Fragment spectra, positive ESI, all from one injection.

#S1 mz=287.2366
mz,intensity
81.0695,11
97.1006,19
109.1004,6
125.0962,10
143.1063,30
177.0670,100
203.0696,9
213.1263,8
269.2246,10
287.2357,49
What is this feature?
Ion C20H31O+, likely [M+H]+ of C20H30O; structure open. Some main peaks are unassigned, so the spectrum may be mixed. tR 1518 s.

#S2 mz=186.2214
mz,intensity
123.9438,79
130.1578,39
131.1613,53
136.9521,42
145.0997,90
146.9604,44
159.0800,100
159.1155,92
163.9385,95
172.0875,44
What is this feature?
Ion formula C12H28N+; adduct and structure open. Some main peaks are unassigned, so the spectrum may be mixed. tR 1521 s.

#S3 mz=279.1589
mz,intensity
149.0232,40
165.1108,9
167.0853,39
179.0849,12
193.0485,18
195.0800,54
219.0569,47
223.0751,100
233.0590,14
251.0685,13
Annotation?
Ion formula C16H23O4+; adduct and structure open. tR 1524 s.

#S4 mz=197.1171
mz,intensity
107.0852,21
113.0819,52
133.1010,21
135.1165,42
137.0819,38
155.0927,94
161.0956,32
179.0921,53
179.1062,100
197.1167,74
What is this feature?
[M+H]+ of C11H16O3, probably Loliolide, CC1(C)CC(O)CC2(C)OC(=O)C=C12. tR 1525 s.

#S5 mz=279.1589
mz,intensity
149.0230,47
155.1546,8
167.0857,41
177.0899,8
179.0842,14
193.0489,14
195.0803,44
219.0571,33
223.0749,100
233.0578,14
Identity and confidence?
Ion formula C16H23O4+; adduct and structure open. tR 1526 s.

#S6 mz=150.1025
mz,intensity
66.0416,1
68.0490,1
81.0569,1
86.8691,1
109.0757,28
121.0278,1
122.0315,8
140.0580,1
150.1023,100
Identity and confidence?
Ion formula C8H12N3+; adduct and structure open. This scan alone may not settle the call. (p = 0.97). tR 1527 s.
Peaks: 68.0490 = C4H6N+ (C4H6N2 lost); 109.0757 = C6H9N2+ (C2H3N lost); 150.1023 = precursor

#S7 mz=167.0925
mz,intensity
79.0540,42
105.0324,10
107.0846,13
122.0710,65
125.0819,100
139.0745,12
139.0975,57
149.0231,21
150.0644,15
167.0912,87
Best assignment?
Precursor loses CO to 139.0975, C2H2O to 125.0819, CH3NO to 122.0710. Ranked ion formulas (unconfirmed): C7H11N4O+ (53% of fragment height). Assuming C7H11N4O+: fragment formulas: 139.0975 C6H11N4+, 125.0819 C5H9N4+, 122.0710 C6H8N3+. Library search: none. tR 1529 s.

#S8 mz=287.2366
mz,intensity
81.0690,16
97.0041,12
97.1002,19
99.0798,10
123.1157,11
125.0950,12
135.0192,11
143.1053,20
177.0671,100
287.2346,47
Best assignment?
Ion formula probably C20H31O+. Some main peaks are unassigned, so the spectrum may be mixed. tR 1531 s.

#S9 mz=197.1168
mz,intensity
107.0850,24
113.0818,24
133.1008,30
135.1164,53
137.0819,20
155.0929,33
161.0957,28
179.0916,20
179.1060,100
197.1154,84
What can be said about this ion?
[M+H]+ of C11H16O3, probably Loliolide, CC1(C)CC(O)CC2(C)OC(=O)C=C12. This scan alone may not settle the call. (p = 0.83). tR 1533 s.
Candidates for C11H16O3 [M+H]+, with the chance of each: Loliolide, CC1(C)CC(O)CC2(C)OC(=O)C=C12 83%; not listed 17%
Peaks: 107.0850 = C8H11+ (C3H6O3 lost); 133.1008 = C10H13+ (CH2O2 + H2O lost); 135.1164 = C10H15+ (CH2O3 lost); 161.0957 = C11H13O+ (2 H2O lost); 179.1060 = C11H15O2+ (H2O lost); 197.1154 = precursor

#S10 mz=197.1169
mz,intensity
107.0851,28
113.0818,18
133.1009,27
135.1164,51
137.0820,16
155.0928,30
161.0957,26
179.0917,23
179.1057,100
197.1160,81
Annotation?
[M+H]+ of C11H16O3, probably Loliolide, CC1(C)CC(O)CC2(C)OC(=O)C=C12. (p = 0.77). tR 1535 s.
Candidates for C11H16O3 [M+H]+, with the chance of each: Loliolide, CC1(C)CC(O)CC2(C)OC(=O)C=C12 77%; not listed 23%
Peaks: 107.0851 = C8H11+ (C3H6O3 lost); 133.1009 = C10H13+ (CH2O2 + H2O lost); 135.1164 = C10H15+ (CH2O3 lost); 161.0957 = C11H13O+ (2 H2O lost); 179.1057 = C11H15O2+ (H2O lost); 197.1160 = precursor

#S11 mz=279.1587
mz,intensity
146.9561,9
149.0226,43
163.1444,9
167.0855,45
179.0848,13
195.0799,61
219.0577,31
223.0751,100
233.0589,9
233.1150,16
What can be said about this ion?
Ion formula C16H23O4+; adduct and structure open. Likely class: Benzene and substituted derivatives. (p = 1.00). tR 1536 s.
Peaks: 149.0226 = C8H5O3+; 167.0855 = C13H11+; 179.0848 = C14H11+; 195.0799 = C14H11O+ (C2H12O3 lost)

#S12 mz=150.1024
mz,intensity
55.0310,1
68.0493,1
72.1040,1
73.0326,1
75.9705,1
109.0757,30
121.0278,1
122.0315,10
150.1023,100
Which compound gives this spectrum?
Ion formula C8H12N3+; adduct and structure open. This scan alone may not settle the call. (p = 0.97). tR 1539 s.
Peaks: 68.0493 = C4H6N+ (C4H6N2 lost); 109.0757 = C6H9N2+ (C2H3N lost); 150.1023 = precursor

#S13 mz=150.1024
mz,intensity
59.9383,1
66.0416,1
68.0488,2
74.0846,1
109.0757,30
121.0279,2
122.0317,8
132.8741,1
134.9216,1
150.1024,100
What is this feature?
Ion formula C8H12N3+; adduct and structure open. This scan alone may not settle the call. (p = 0.97). tR 1540 s.
Peaks: 68.0488 = C4H6N+ (C4H6N2 lost); 109.0757 = C6H9N2+ (C2H3N lost); 150.1024 = precursor

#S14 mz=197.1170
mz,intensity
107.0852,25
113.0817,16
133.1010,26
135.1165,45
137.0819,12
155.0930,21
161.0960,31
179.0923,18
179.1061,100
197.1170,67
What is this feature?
[M+H]+ of C11H16O3; best candidate, uncertain: Loliolide, CC1(C)CC(O)CC2(C)OC(=O)C=C12. (p = 0.60). tR 1543 s.
Candidates for C11H16O3 [M+H]+, with the chance of each: Loliolide, CC1(C)CC(O)CC2(C)OC(=O)C=C12 60%; not listed 40%
Peaks: 107.0852 = C8H11+ (C3H6O3 lost); 133.1010 = C10H13+ (CH2O2 + H2O lost); 135.1165 = C10H15+ (CH2O3 lost); 161.0960 = C11H13O+ (2 H2O lost); 179.1061 = C11H15O2+ (H2O lost); 197.1170 = precursor

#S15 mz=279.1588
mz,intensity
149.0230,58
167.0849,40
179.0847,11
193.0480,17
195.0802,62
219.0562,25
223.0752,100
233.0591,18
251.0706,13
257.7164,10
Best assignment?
Ion formula C16H23O4+; adduct and structure open. tR 1544 s.

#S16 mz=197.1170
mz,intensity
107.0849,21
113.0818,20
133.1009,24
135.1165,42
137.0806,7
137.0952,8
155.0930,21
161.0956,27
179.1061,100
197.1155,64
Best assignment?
[M+H]+ of C11H16O3; best candidate, uncertain: Loliolide, CC1(C)CC(O)CC2(C)OC(=O)C=C12. (p = 0.60). tR 1545 s.
Candidates for C11H16O3 [M+H]+, with the chance of each: Loliolide, CC1(C)CC(O)CC2(C)OC(=O)C=C12 60%; not listed 40%
Peaks: 107.0849 = C8H11+ (C3H6O3 lost); 133.1009 = C10H13+ (CH2O2 + H2O lost); 135.1165 = C10H15+ (CH2O3 lost); 137.0952 = C9H13O+ (C2H4O2 lost); 161.0956 = C11H13O+ (2 H2O lost); 179.1061 = C11H15O2+ (H2O lost); 197.1155 = precursor

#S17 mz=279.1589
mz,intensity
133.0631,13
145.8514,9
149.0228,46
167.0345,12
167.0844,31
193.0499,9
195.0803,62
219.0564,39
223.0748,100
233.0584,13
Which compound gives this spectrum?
Ion formula C16H23O4+; adduct and structure open. This scan alone may not settle the call. tR 1546 s.

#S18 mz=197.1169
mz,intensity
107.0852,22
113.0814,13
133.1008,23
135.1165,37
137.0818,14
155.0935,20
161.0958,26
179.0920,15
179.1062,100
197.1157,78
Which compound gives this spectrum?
[M+H]+ of C11H16O3; best candidate, uncertain: Loliolide, CC1(C)CC(O)CC2(C)OC(=O)C=C12. (p = 0.59). tR 1553 s.
Candidates for C11H16O3 [M+H]+, with the chance of each: Loliolide, CC1(C)CC(O)CC2(C)OC(=O)C=C12 59%; not listed 41%
Peaks: 107.0852 = C8H11+ (C3H6O3 lost); 133.1008 = C10H13+ (CH2O2 + H2O lost); 135.1165 = C10H15+ (CH2O3 lost); 161.0958 = C11H13O+ (2 H2O lost); 179.1062 = C11H15O2+ (H2O lost); 197.1157 = precursor

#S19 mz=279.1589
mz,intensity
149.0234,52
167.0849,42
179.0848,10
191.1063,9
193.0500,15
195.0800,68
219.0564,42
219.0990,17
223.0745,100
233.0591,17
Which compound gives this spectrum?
Ion formula C16H23O4+; adduct and structure open. Likely class: Benzene and substituted derivatives. (p = 1.00). tR 1554 s.
Peaks: 149.0234 = C8H5O3+; 167.0849 = C13H11+; 179.0848 = C14H11+; 191.1063 = C12H15O2+ (C4H8O2 lost); 193.0500 = C10H9O4+ (C6H14 lost); 195.0800 = C14H11O+ (C2H12O3 lost)

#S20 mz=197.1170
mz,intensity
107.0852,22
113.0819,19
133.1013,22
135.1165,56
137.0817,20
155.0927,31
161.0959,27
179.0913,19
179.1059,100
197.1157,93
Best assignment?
[M+H]+ of C11H16O3, probably Loliolide, CC1(C)CC(O)CC2(C)OC(=O)C=C12. This scan alone may not settle the call. (p = 0.83). tR 1555 s.
Candidates for C11H16O3 [M+H]+, with the chance of each: Loliolide, CC1(C)CC(O)CC2(C)OC(=O)C=C12 83%; not listed 17%
Peaks: 107.0852 = C8H11+ (C3H6O3 lost); 133.1013 = C10H13+ (CH2O2 + H2O lost); 135.1165 = C10H15+ (CH2O3 lost); 161.0959 = C11H13O+ (2 H2O lost); 179.1059 = C11H15O2+ (H2O lost); 197.1157 = precursor

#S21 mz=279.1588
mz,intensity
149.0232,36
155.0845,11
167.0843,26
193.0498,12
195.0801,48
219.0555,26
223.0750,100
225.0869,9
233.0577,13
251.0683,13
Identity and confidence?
Ion formula C16H23O4+; adduct and structure open. This scan alone may not settle the call. tR 1556 s.

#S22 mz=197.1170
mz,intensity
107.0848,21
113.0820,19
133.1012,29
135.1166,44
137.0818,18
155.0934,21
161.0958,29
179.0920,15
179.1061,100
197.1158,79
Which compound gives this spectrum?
[M+H]+ of C11H16O3; best candidate, uncertain: Loliolide, CC1(C)CC(O)CC2(C)OC(=O)C=C12. (p = 0.59). tR 1563 s.
Candidates for C11H16O3 [M+H]+, with the chance of each: Loliolide, CC1(C)CC(O)CC2(C)OC(=O)C=C12 59%; not listed 41%
Peaks: 107.0848 = C8H11+ (C3H6O3 lost); 133.1012 = C10H13+ (CH2O2 + H2O lost); 135.1166 = C10H15+ (CH2O3 lost); 161.0958 = C11H13O+ (2 H2O lost); 179.1061 = C11H15O2+ (H2O lost); 197.1158 = precursor

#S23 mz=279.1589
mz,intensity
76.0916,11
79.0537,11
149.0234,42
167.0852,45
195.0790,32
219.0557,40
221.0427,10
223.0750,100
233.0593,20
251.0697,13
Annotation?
Ion formula C16H23O4+; adduct and structure open. This scan alone may not settle the call. tR 1564 s.

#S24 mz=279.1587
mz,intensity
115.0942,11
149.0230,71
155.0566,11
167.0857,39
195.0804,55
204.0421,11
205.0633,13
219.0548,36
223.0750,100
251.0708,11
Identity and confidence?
Ion formula C16H23O4+; adduct and structure open. tR 1565 s.

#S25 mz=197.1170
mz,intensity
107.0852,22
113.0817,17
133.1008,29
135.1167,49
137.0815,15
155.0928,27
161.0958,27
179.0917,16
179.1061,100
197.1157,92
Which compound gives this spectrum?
[M+H]+ of C11H16O3; best candidate, uncertain: Loliolide, CC1(C)CC(O)CC2(C)OC(=O)C=C12. (p = 0.59). tR 1573 s.
Candidates for C11H16O3 [M+H]+, with the chance of each: Loliolide, CC1(C)CC(O)CC2(C)OC(=O)C=C12 59%; not listed 41%
Peaks: 107.0852 = C8H11+ (C3H6O3 lost); 133.1008 = C10H13+ (CH2O2 + H2O lost); 135.1167 = C10H15+ (CH2O3 lost); 161.0958 = C11H13O+ (2 H2O lost); 179.1061 = C11H15O2+ (H2O lost); 197.1157 = precursor

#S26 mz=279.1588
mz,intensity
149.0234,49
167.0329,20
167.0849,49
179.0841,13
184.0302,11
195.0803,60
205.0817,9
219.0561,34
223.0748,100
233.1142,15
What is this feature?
Ion formula C16H23O4+; adduct and structure open. Likely class: Benzene and substituted derivatives. (p = 1.00). tR 1574 s.
Peaks: 149.0234 = C8H5O3+; 167.0329 = C8H7O4+; 167.0849 = C13H11+; 195.0803 = C14H11O+ (C2H12O3 lost)

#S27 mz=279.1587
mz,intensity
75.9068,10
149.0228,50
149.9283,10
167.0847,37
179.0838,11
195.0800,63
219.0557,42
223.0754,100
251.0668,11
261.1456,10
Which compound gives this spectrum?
Ion formula C16H23O4+; adduct and structure open. tR 1576 s.

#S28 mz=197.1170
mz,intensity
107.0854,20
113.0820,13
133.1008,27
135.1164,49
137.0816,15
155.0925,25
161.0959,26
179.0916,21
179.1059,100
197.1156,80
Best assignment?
[M+H]+ of C11H16O3; best candidate, uncertain: Loliolide, CC1(C)CC(O)CC2(C)OC(=O)C=C12. (p = 0.59). tR 1583 s.
Candidates for C11H16O3 [M+H]+, with the chance of each: Loliolide, CC1(C)CC(O)CC2(C)OC(=O)C=C12 59%; not listed 41%
Peaks: 107.0854 = C8H11+ (C3H6O3 lost); 133.1008 = C10H13+ (CH2O2 + H2O lost); 135.1164 = C10H15+ (CH2O3 lost); 161.0959 = C11H13O+ (2 H2O lost); 179.1059 = C11H15O2+ (H2O lost); 197.1156 = precursor

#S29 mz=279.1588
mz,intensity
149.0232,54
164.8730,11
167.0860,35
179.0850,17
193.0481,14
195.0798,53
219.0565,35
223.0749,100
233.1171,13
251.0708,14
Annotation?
Ion formula C16H23O4+; adduct and structure open. tR 1584 s.

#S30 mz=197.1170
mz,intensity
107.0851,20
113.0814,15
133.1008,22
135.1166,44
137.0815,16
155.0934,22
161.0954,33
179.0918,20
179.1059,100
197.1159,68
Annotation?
[M+H]+ of C11H16O3; best candidate, uncertain: Loliolide, CC1(C)CC(O)CC2(C)OC(=O)C=C12. (p = 0.59). tR 1584 s.
Candidates for C11H16O3 [M+H]+, with the chance of each: Loliolide, CC1(C)CC(O)CC2(C)OC(=O)C=C12 59%; not listed 41%
Peaks: 107.0851 = C8H11+ (C3H6O3 lost); 133.1008 = C10H13+ (CH2O2 + H2O lost); 135.1166 = C10H15+ (CH2O3 lost); 161.0954 = C11H13O+ (2 H2O lost); 179.1059 = C11H15O2+ (H2O lost); 197.1159 = precursor

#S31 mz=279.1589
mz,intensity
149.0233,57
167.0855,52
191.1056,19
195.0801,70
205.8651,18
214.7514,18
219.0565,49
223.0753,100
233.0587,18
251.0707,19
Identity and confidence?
Ion formula C16H23O4+; adduct and structure open. tR 1594 s.

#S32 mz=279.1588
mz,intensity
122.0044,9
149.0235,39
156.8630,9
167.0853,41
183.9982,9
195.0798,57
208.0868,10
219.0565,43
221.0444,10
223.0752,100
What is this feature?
Ion formula C16H23O4+; adduct and structure open. tR 1596 s.

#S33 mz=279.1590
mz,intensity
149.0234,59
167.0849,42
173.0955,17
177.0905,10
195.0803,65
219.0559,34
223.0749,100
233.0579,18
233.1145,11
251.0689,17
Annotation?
Ion formula C16H23O4+; adduct and structure open. tR 1604 s.

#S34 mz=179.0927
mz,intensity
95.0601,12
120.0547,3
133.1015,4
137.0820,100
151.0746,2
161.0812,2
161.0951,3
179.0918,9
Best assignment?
Ion C8H11N4O+, likely [M+H]+ of C8H10N4O; structure open. (p = 0.90). tR 1605 s.
Peaks: 95.0601 = C5H7N2+ (C3H4N2O lost); 137.0820 = C6H9N4+ (C2H2O lost); 179.0918 = precursor

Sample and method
Source given for the study: environmental samples
MS platform: Q Exactive
Study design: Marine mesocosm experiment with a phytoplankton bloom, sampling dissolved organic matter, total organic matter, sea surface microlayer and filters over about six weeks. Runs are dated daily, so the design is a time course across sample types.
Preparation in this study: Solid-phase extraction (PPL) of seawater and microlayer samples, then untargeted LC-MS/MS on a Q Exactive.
This injection: setting: seaspray mesocosm; extract: solid-phase extraction (PPL); material: filter
Title: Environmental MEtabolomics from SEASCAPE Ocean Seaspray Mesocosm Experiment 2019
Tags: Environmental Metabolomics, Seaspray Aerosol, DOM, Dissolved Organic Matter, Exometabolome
